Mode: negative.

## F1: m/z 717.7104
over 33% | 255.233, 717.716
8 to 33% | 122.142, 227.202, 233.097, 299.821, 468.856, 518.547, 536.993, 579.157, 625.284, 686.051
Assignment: Formula candidates: C48H93O3- (score 0.36, explains 36%). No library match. RT = 11.9 min Energy setting: 35.

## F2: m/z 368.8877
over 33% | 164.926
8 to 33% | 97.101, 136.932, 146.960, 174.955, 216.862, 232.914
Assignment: Likely inorganic or metal-containing ion. Estimated probability 0.80. The spectrum may be mixed. RT = 15.0 min Energy setting: 35.

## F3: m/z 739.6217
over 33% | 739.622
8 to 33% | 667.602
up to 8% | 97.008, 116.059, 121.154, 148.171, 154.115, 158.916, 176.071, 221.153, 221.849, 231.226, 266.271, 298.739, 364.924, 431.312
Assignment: Ion formula probably C48H83O5-. Another ion of the same compound would help confirm this. RT = 9.5 min Energy setting: 35.

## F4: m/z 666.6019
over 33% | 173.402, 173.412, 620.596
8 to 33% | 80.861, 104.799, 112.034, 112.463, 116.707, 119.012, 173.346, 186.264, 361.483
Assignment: The ion is C41H80NO5-. Some main peaks are unassigned, so the spectrum may be mixed. RT = 10.0 min Energy setting: 35.

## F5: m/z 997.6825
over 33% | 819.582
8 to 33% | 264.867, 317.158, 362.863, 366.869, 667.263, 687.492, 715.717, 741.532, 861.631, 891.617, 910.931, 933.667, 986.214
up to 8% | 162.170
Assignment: Precursor loses CH2O2 + H2O to 933.667. Formula: undetermined. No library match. RT = 12.2 min Energy setting: 35.

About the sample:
Source: Homo sapiens
Mass spectrometer: Obitrap ID-X Tribrid
Method: HILIC, negative ESI, metabolomics
Time: 219 days post-mortem
Material: tibial bone
Clinical group: deceased body donor
Decomposition stage: Skeletonised
Dataset: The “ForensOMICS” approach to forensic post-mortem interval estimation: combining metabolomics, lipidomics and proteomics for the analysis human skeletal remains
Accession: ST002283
